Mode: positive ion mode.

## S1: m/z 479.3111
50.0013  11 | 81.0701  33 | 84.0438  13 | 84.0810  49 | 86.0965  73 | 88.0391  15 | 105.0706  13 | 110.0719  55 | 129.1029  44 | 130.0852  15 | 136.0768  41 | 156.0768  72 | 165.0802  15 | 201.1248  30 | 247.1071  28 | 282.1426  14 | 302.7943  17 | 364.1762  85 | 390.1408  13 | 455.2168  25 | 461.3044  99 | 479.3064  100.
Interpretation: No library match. Formula: undetermined. By mass alone: 156.0768 C6H10N3O2+, 129.1029 C6H13N2O+, 88.0391 C3H6NO2+, 86.0965 C5H12N+, 84.0810 C5H10N+, 81.0701 C6H9+. The spectrum may be mixed. It comes off at 8.2 min. Collision energy 32.

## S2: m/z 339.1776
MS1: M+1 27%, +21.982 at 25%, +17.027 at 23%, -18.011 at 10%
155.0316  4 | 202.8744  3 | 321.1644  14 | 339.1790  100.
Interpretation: Tentative composition C16H28NaO6+. This scan alone may not settle the call. It comes off at 8.2 min. Collision energy 32.

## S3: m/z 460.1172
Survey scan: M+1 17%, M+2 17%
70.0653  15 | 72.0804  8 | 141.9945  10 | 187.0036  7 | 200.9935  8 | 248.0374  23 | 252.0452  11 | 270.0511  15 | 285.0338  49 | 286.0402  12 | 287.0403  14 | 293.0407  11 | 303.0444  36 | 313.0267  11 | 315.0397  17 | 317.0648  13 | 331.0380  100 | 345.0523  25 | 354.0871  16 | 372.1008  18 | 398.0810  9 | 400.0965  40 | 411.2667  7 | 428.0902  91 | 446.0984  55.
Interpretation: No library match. Formula: undetermined. Losses from the precursor: CH4O to 428.0902, C2H4O2 to 400.0965. By mass alone: 72.0804 C4H10N+, 70.0653 C4H8N+. It comes off at 8.3 min. Collision energy 32.

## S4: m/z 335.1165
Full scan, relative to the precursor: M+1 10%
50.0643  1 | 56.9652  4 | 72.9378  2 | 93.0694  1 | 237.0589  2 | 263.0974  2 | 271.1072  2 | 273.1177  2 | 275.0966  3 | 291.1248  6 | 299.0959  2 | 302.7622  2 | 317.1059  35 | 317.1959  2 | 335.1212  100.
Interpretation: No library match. Ranked ion formulas (unconfirmed): C15H19N4O3S+ (score 0.09, explains 62%). Losses from the precursor: H2O to 317.1059. It comes off at 8.4 min. Collision energy 32.

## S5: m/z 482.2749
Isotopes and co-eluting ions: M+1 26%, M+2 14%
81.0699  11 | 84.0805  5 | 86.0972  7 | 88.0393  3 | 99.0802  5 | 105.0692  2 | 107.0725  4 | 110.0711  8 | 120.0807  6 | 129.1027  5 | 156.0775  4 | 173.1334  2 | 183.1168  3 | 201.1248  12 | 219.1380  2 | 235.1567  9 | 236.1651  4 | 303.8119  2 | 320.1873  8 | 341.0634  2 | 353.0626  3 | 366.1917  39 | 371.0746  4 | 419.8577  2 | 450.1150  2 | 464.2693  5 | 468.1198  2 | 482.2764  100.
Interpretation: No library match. Formula: undetermined. By mass alone: 129.1027 C6H13N2O+, 120.0807 C8H10N+, 110.0711 C5H8N3+, 99.0802 C6H11O+, 88.0393 C3H6NO2+, 84.0805 C5H10N+, 81.0699 C6H9+. It comes off at 8.3 min. Collision energy 32.

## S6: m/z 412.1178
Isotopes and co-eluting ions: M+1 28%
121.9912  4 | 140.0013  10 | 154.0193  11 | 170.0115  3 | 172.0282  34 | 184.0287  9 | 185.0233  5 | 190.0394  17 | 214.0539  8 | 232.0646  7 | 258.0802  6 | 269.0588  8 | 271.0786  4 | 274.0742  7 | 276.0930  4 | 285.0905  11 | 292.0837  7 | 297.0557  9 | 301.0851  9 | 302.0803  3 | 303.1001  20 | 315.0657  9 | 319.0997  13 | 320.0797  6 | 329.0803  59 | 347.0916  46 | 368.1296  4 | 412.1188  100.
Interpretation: Reads as metal adduct ion. (p = 0.52). It comes off at 8.3 min. Collision energy 32.

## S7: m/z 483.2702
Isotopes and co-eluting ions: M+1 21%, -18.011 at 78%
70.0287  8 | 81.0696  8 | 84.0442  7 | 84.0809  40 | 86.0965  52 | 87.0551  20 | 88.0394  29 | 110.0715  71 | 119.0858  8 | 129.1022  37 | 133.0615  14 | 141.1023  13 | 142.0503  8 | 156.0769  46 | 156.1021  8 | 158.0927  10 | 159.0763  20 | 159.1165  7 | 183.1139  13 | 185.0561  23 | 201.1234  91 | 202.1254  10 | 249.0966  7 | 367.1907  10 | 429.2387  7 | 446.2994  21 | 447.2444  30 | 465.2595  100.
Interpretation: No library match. Formula: undetermined. Losses from the precursor: H2O to 465.2595. By mass alone: 159.1165 C12H15+, 159.0763 C6H11N2O3+, 158.0927 C6H12N3O2+, 156.1021 C8H14NO2+, 156.0769 C6H10N3O2+, 142.0503 C6H8NO3+, 141.1023 C7H13N2O+, 129.1022 C6H13N2O+, 119.0858 C9H11+, 110.0715 C5H8N3+, 88.0394 C3H6NO2+, 87.0551 C3H7N2O+, 86.0965 C5H12N+, 84.0809 C5H10N+, 84.0442 C4H6NO+, 81.0696 C6H9+, 70.0287 C3H4NO+. It comes off at 8.3 min. Collision energy 32.

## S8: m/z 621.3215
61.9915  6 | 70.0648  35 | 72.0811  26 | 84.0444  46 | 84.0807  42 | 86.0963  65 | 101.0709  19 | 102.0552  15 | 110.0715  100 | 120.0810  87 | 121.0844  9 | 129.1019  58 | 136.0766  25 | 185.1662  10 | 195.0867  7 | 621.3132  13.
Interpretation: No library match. Formula: undetermined. By mass alone: 120.0810 C8H10N+, 110.0715 C5H8N3+, 102.0552 C4H8NO2+, 101.0709 C4H9N2O+, 86.0963 C5H12N+, 84.0807 C5H10N+, 84.0444 C4H6NO+, 72.0811 C4H10N+, 70.0648 C4H8N+. It comes off at 8.2 min. Collision energy 32.

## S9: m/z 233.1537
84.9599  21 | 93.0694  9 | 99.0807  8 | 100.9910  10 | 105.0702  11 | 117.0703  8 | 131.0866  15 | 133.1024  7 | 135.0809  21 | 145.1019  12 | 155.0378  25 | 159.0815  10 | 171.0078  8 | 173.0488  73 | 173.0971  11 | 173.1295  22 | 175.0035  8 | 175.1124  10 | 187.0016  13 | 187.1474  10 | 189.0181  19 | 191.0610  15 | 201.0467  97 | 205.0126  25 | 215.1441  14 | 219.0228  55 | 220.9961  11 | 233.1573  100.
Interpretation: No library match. Formula: undetermined. By mass alone: 145.1019 C11H13+, 135.0809 C9H11O+, 117.0703 C9H9+, 105.0702 C8H9+, 99.0807 C6H11O+, 93.0694 C7H9+. The spectrum may be mixed. It comes off at 8.4 min. Collision energy 32.

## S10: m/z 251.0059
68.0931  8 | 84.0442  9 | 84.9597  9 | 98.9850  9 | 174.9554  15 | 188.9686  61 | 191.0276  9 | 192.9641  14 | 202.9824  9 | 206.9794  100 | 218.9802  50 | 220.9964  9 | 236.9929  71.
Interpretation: Reads as inorganic or metal-containing ion. (p = 0.80) The spectrum may be mixed. It comes off at 8.3 min. Collision energy 32.

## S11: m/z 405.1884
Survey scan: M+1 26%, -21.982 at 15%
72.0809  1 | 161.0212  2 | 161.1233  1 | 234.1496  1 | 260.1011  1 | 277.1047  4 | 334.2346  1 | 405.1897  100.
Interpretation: Tentative composition C20H30NaO7+. It comes off at 8.3 min. Collision energy 32.

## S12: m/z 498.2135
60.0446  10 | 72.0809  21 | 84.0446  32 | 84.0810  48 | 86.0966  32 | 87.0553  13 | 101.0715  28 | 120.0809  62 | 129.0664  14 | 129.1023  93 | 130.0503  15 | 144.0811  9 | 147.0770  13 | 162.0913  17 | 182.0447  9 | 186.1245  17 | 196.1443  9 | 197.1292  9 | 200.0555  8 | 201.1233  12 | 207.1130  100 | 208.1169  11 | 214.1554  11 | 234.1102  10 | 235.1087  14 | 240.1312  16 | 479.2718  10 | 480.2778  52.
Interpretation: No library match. Formula: undetermined. By mass alone: 147.0770 C5H11N2O3+, 144.0811 C10H10N+, 130.0503 C5H8NO3+, 129.1023 C6H13N2O+, 129.0664 C5H9N2O2+, 120.0809 C8H10N+, 101.0715 C4H9N2O+, 87.0553 C3H7N2O+, 86.0966 C5H12N+, 84.0810 C5H10N+, 84.0446 C4H6NO+, 72.0809 C4H10N+, 60.0446 C2H6NO+. The spectrum may be mixed. It comes off at 8.3 min. Collision energy 32.

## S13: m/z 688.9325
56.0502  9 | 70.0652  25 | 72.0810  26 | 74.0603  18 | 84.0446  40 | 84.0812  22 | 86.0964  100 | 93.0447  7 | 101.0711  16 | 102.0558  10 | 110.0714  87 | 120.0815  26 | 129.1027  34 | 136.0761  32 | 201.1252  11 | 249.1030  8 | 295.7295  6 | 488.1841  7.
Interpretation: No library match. Formula: undetermined. By mass alone: 136.0761 C8H10NO+, 129.1027 C6H13N2O+, 120.0815 C8H10N+, 110.0714 C5H8N3+, 101.0711 C4H9N2O+, 93.0447 C5H5N2+, 86.0964 C5H12N+, 84.0812 C5H10N+, 84.0446 C4H6NO+, 74.0603 C3H8NO+, 72.0810 C4H10N+, 70.0652 C4H8N+. The spectrum may be mixed. It comes off at 8.2 min. Collision energy 32.

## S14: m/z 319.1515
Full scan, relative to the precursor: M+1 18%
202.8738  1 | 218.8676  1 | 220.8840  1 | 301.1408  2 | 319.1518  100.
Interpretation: Tentative composition C16H24NaO5+. This scan alone may not settle the call. It comes off at 8.3 min. Collision energy 32.

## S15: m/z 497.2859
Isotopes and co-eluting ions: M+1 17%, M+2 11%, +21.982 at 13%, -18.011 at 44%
81.0699  5 C6H9+ | 84.0442  11 C4H6NO+ | 84.0808  9 C5H10N+ | 86.0965  14 C5H12N+ | 88.0394  4 | 93.0700  5 C7H9+ | 105.0700  5 C8H9+ | 110.0720  17 | 119.0855  6 C9H11+ | 129.1028  10 C6H13N2O+ | 130.0500  11 C5H8NO3+ | 131.0864  4 | 136.0399  4 C7H6NO2+ | 145.1012  5 C11H13+ | 147.0780  7 | 154.0486  5 | 156.0650  12 C7H10NO3+ | 157.0607  9 C6H9N2O3+ | 159.1178  4 C12H15+ | 173.0934  13 | 182.0446  16 C8H8NO4+ | 185.1330  4 | 199.0718  7 C8H11N2O4+ | 201.1246  16 | 297.1856  6 | 315.1961  5 C20H27O3+ | 461.2647  14 C25H37N2O6+ | 479.2747  100 C25H39N2O7+.
Interpretation: Tentative composition C25H41N2O8+. Another ion of the same compound would help confirm this. (p = 0.84). It comes off at 8.3 min. Collision energy 32.

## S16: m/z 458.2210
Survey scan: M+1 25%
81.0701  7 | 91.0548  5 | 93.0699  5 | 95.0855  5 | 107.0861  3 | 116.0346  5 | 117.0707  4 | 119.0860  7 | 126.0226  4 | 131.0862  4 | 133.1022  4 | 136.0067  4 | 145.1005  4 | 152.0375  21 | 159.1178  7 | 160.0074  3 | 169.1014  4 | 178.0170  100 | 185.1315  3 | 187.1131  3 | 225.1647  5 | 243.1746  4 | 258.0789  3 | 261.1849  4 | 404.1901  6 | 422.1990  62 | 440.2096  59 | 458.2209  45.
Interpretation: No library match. Ranked ion formulas (unconfirmed): C22H36NO7S+ (score 0.61, explains 90%). Assuming C22H36NO7S+: peaks explained: 440.2096 C22H34NO6S+, 422.1990 C22H32NO5S+, 404.1901 C22H30NO4S+, 243.1746 C17H23O+, 225.1647 C17H21+, 178.0170 C5H8NO4S+, 169.1014 C13H13+, 159.1178 C12H15+, 152.0375 C4H10NO3S+, 136.0067 C3H6NO3S+, 119.0860 C9H11+, 117.0707 C9H9+, 116.0346 C4H6NO3+, 95.0855 C7H11+, 93.0699 C7H9+, 91.0548 C7H7+, 81.0701 C6H9+. Losses from the precursor: H2O to 440.2096, 2 H2O to 422.1990. It comes off at 8.3 min. Collision energy 32.

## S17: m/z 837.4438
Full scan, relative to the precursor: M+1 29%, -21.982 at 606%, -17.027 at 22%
70.0657  6 C4H8N+ | 72.0806  5 C4H10N+ | 84.0449  11 C4H6NO+ | 84.0810  7 C5H10N+ | 86.0964  14 C5H12N+ | 93.0433  5 C3H6N2Na+ | 101.0712  3 C4H9N2O+ | 110.0715  24 C5H8N3+ | 120.0812  4 C8H10N+ | 129.1015  7 C6H13N2O+ | 136.0780  4 | 220.0694  3 | 297.1165  5 | 309.1551  7 | 355.1562  7 | 407.2041  4 | 437.2121  8 | 438.2101  4 | 465.1962  5 | 482.2270  6 C24H33N3NaO6+ | 483.2181  15 | 565.2692  9 | 566.2482  4 | 604.7690  3 | 611.2736  13 | 678.3562  7 | 724.3524  25 C32H50N7O12+ | 837.4462  100 C35H62N10NaO12+ precursor.
Interpretation: Likely formula C35H62N10O12 ([M+Na]+, ion C35H62N10NaO12+). Another ion of the same compound would help confirm this. (p = 0.86). It comes off at 8.3 min. Collision energy 32.

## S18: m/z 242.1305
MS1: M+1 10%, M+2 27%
57.0702  2 | 151.0309  3 | 168.0575  100 C9H11ClN+ | 183.9122  11 | 186.0682  23 C9H13ClNO+ (piece *NC(C)C(O)c1cccc(Cl)c1) | 201.9224  3 | 227.9379  3 | 242.1307  20 C13H21ClNO+ precursor.
Interpretation: Likely threo-Dihydrobupropion, CC(NC(C)(C)C)C(O)c1cccc(Cl)c1 (C13H20ClNO, [M+H]+). (p = 0.79). It comes off at 8.2 min. Collision energy 32.
Ranked candidates for C13H20ClNO [M+H]+: 0.79 threo-Dihydrobupropion, CC(NC(C)(C)C)C(O)c1cccc(Cl)c1; 0.03 CC(NC(C)(C)C)C(O)c1ccccc1Cl (in silico); 0.18 none of these

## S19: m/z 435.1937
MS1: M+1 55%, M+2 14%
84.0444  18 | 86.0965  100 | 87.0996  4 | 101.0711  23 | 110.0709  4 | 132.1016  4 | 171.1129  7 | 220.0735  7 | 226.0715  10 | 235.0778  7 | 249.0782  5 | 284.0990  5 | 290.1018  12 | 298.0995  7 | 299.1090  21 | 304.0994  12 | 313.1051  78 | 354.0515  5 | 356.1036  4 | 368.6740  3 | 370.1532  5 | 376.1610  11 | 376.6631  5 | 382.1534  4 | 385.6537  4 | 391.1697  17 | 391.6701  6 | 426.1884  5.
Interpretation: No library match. Formula: undetermined. By mass alone: 171.1129 C8H15N2O2+, 101.0711 C4H9N2O+, 86.0965 C5H12N+, 84.0444 C4H6NO+. It comes off at 8.2 min. Collision energy 32.

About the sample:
Acquired on: Thermo Q Exactive HF-X Orbitrap
This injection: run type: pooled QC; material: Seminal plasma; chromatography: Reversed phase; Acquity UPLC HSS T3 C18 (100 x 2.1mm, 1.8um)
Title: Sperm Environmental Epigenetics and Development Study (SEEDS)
